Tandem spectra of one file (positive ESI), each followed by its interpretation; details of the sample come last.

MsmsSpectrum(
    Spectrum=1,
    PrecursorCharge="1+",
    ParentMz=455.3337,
    ms2=[(455.3344, 100, "C24H48NaO6+ precursor"), (115.0366, 43, "C3H8NaO3+"), (363.2881, 2)]
)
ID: Likely formula C24H48O6 ([M+Na]+, ion C24H48NaO6+). Observed at 418 s.

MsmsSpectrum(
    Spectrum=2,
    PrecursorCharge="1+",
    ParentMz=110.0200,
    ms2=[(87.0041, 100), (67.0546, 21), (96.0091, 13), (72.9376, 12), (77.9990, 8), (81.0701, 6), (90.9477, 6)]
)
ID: No formula scored well. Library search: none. Observed at 426 s.

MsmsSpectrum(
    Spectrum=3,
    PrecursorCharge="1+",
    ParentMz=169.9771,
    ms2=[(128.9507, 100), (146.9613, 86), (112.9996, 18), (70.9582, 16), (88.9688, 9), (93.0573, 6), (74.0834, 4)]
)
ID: Reads as inorganic or metal-containing ion. Observed at 412 s.

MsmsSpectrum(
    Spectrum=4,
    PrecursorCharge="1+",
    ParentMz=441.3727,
    ms2=[(144.0808, 100), (95.0856, 61, "C7H11+"), (109.1013, 29, "C8H13+"), (121.1008, 16, "C9H13+"), (195.1749, 14, "C13H23O+"), (229.1945, 14, "C17H25+"), (107.0855, 14, "C8H11+"), (161.1320, 12, "C12H17+"), (135.1166, 11, "C10H15+"), (133.1011, 10, "C10H13+"), (177.1641, 10, "C13H21+"), (123.1165, 10, "C9H15+"), (423.3647, 9), (245.1918, 9), (91.9136, 9), (81.0702, 9, "C6H9+"), (149.1319, 8, "C11H17+"), (355.9982, 7), (256.2524, 7), (67.9619, 6), (90.9102, 6)]
)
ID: Likely formula C30H48O2 ([M+H]+, ion C30H49O2+). Likely class: Prenol lipids. This scan alone may not settle the call. Observed at 414 s.
Structure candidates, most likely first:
  Soyaspongenol C, CC1(C)C=CC2(C)CCC3(C)C(=CCC4C5(C)CCC(O)C(C)(CO)C5CCC43C)C2C1 as [M+H]+ (0.24)
  soyasapogenol B, CC1(C)CC(O)C2(C)CCC3(C)C(=CCC4C5(C)CCC(O)C(C)(CO)C5CCC43C)C2C1 as [M+H-H2O]+ (0.06)
  CC1C(=O)CCC2C1(C)CCC1C2(C)CCC2(C)C3CC(C)(CO)CCC3(CO)CCC12C as [M+H-H2O]+ (0.03)
  something else (0.67)

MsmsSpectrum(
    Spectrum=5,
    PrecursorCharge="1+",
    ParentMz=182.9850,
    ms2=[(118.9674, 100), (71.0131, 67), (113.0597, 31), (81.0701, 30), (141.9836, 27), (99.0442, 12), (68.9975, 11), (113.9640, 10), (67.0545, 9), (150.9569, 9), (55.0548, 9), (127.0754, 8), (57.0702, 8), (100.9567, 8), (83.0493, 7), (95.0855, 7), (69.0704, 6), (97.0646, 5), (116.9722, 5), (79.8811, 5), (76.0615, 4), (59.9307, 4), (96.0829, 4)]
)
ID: Reads as inorganic or metal-containing ion. This scan alone may not settle the call. Observed at 412 s.

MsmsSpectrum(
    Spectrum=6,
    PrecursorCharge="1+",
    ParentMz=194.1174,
    ms2=[(194.1176, 100, "C11H16NO2+ precursor"), (135.0440, 62, "C8H7O2+ loss of C3H9N"), (58.0656, 19, "C3H8N+"), (130.9662, 7), (111.9681, 6), (71.9521, 3), (129.9790, 3)]
)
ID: [M]+ of C11H16NO2; best candidate, uncertain: (4-carboxyphenyl)methyl-trimethylazanium, C[N+](C)(C)Cc1ccc(C(=O)O)cc1. Observed at 411 s.
Structure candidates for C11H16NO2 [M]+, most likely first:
  (4-carboxyphenyl)methyl-trimethylazanium, C[N+](C)(C)Cc1ccc(C(=O)O)cc1 (0.57)
  (3-carboxyphenyl)methyl-trimethylazanium, C[N+](C)(C)Cc1cccc(C(=O)O)c1 (0.06)
  something else (0.37)

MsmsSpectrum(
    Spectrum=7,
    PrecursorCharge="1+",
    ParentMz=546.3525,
    ms2=[(104.1070, 100, "C5H14NO+"), (487.2795, 23, "C23H45NaO7P+ loss of C3H9N"), (86.0966, 14, "C5H12N+"), (146.9818, 12, "C2H5NaO4P+"), (505.9524, 4)]
)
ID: Tentatively the lipid LPC 18:0 (C26H54NO7P, [M+Na]+). Observed at 410 s.

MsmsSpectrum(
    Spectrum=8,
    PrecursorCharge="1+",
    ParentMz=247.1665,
    ms2=[(121.1012, 100, "C9H13+"), (135.1168, 97, "C10H15+"), (149.1326, 79, "C11H17+ loss of C5H6O2"), (95.0855, 74, "C7H11+"), (107.0855, 71, "C8H11+"), (93.0699, 69, "C7H9+"), (81.0701, 69, "C6H9+"), (163.1482, 57, "C12H19+ loss of C4H4O2"), (109.1013, 44, "C8H13+"), (67.0546, 39, "C5H7+"), (177.1639, 34, "C13H21+ loss of C3H2O2"), (79.0545, 28, "C6H7+"), (191.1793, 27, "C14H23+ loss of C2O2"), (69.0702, 27, "C5H9+"), (123.1168, 22, "C9H15+"), (83.0856, 21, "C6H11+"), (57.0703, 14, "C4H9+"), (124.0870, 13), (97.1011, 13, "C7H13+"), (55.0547, 12, "C4H7+"), (137.1327, 10, "C10H17+"), (165.1640, 10, "C12H21+ loss of C4H2O2"), (205.1947, 9), (151.1483, 9, "C11H19+ loss of C5H4O2"), (71.0859, 8, "C5H11+")]
)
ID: Tentative composition C16H23O2+. Observed at 416 s.

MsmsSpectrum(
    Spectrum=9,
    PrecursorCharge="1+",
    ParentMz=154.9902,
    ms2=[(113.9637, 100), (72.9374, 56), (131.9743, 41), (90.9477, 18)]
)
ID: Reads as inorganic or metal-containing ion. Observed at 427 s.

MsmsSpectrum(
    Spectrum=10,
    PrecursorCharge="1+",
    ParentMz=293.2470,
    ms2=[(81.0701, 100, "C6H9+"), (95.0856, 63, "C7H11+"), (67.0546, 59, "C5H7+"), (293.2473, 55, "C19H33O2+ precursor"), (109.1011, 28, "C8H13+"), (123.1168, 20, "C9H15+"), (261.2212, 17, "C18H29O+ loss of CH4O"), (121.1012, 10, "C9H13+"), (93.0701, 10, "C7H9+"), (137.1323, 9, "C10H17+"), (69.0702, 8, "C5H9+"), (135.1174, 7, "C10H15+"), (163.1482, 7, "C12H19+"), (173.1329, 6), (163.1123, 6, "C11H15O+"), (107.0855, 6, "C8H11+"), (243.2115, 6, "C18H27+ loss of CH6O2"), (149.1335, 6, "C11H17+"), (147.1169, 5, "C11H15+"), (97.0643, 5, "C6H9O+"), (159.1173, 5, "C12H15+")]
)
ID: Probably FA 18:3 methyl ester, C19H32O2, as [M+H]+. Observed at 425 s.

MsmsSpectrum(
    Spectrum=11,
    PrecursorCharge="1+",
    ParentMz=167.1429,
    ms2=[(167.1432, 100, "C11H19O+ precursor"), (84.9598, 78), (149.1326, 75, "C11H17+ loss of H2O"), (69.0702, 51, "C5H9+ loss of C6H10O"), (83.0856, 48, "C6H11+ loss of C5H8O"), (93.0699, 39, "C7H9+ loss of C4H10O"), (55.0547, 34, "C4H7+"), (107.0856, 33, "C8H11+ loss of C3H8O"), (81.0701, 29, "C6H9+ loss of C5H10O"), (95.0854, 27, "C7H11+ loss of C4H8O"), (109.1014, 24, "C8H13+ loss of C3H6O"), (97.0648, 23, "C6H9O+ loss of C5H10"), (111.0803, 23, "C7H11O+ loss of C4H8"), (121.1012, 19, "C9H13+ loss of C2H6O"), (83.0494, 19, "C5H7O+ loss of C6H12"), (97.1016, 17, "C7H13+ loss of C4H6O"), (102.9705, 16), (67.0546, 12, "C5H7+"), (125.9640, 11), (71.0495, 10, "C4H7O+ loss of C7H12"), (57.0340, 6, "C3H5O+"), (125.0964, 6, "C8H13O+ loss of C3H6"), (123.1170, 5, "C9H15+ loss of C2H4O"), (120.9808, 5), (85.0650, 5, "C5H9O+ loss of C6H10"), (79.0544, 4, "C6H7+ loss of C5H12O"), (143.9668, 4), (126.9559, 4)]
)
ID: Ion formula C11H19O+; adduct and structure open. Observed at 417 s.

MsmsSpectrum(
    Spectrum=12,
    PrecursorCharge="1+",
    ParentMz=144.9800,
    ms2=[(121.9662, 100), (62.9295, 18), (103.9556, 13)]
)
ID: Reads as inorganic or metal-containing ion. This scan alone may not settle the call. Observed at 427 s.

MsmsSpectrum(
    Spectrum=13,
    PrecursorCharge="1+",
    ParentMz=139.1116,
    ms2=[(74.0967, 100), (139.1118, 87, "C9H15O+ precursor"), (116.9720, 86), (69.0702, 59, "C5H9+ loss of C4H6O"), (95.0856, 45, "C7H11+ loss of C2H4O"), (93.0700, 42, "C7H9+ loss of C2H6O"), (81.0701, 42, "C6H9+ loss of C3H6O"), (121.1013, 32, "C9H13+ loss of H2O"), (97.0648, 30, "C6H9O+ loss of C3H6"), (83.0493, 30, "C5H7O+ loss of C4H8"), (55.0548, 26, "C4H7+ loss of C5H8O"), (72.9374, 25), (56.9654, 19), (79.0545, 17, "C6H7+ loss of C3H8O"), (57.9353, 15), (113.9638, 15), (67.0545, 13, "C5H7+ loss of C4H8O"), (83.0857, 12, "C6H11+ loss of C3H4O"), (90.9476, 11), (97.1011, 11, "C7H13+ loss of C2H2O"), (98.9615, 9), (114.0890, 7), (98.9842, 6), (69.0340, 5, "C4H5O+ loss of C5H10"), (56.9427, 5), (131.9741, 5), (133.9532, 5), (55.0183, 5, "C3H3O+ loss of C6H12")]
)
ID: Ion formula C9H15O+; adduct and structure open. Observed at 418 s.
Structure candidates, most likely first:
  Trans,cis-2,6-Nonadienal, CCC=CCCC=CC=O as [M+H]+ (0.06)
  4-Hydroxynonenal, CCCCCC(O)C=CC=O as [M+H-H2O]+ (0.05)
  2-prop-2-enylcyclohexan-1-one, C=CCC1CCCCC1=O as [M+H]+ (0.03)
  something else (0.86)

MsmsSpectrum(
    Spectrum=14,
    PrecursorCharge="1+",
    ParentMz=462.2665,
    ms2=[(126.0221, 100, "C2H8NO3S+"), (462.2693, 68, "C26H40NO4S+ precursor"), (337.2523, 68, "C24H33O+"), (209.1316, 54, "C16H17+"), (227.1428, 40, "C16H19O+"), (208.0642, 35, "C7H14NO4S+"), (319.2416, 31, "C24H31+"), (213.1642, 18, "C16H21+"), (199.1485, 14, "C15H19+"), (171.1167, 14, "C13H15+"), (133.1011, 13, "C10H13+"), (145.1009, 10, "C11H13+"), (81.0700, 10, "C6H9+"), (69.0701, 10, "C5H9+"), (185.1318, 10, "C14H17+"), (336.3882, 7), (71.9166, 7), (152.8109, 7), (53.0117, 5)]
)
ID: Tentative composition C26H40NO4S+. Observed at 424 s.

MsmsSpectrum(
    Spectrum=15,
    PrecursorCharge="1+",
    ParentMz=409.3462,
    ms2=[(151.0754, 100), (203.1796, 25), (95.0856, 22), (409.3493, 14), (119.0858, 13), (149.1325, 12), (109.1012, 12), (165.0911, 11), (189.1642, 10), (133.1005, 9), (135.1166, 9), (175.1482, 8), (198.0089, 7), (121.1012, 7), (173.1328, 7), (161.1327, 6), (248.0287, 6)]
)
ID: Ion formula C29H45O+; adduct and structure open. This scan alone may not settle the call. Some main peaks are unassigned, so the spectrum may be mixed. Observed at 414 s.

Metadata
Organism: Mus musculus
MS platform: Q Exactive
Social defeat: SHC
Setting: chronic disruption of rhythms
Strain: C57BL/6N
Latitude and longitude as deposited: 40.10 N, 107.25 W
Material: feces
Treatment: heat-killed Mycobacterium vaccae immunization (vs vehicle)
Time: day 48
Method: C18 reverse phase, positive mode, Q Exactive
Project: ONR Primary - Stool
MassIVE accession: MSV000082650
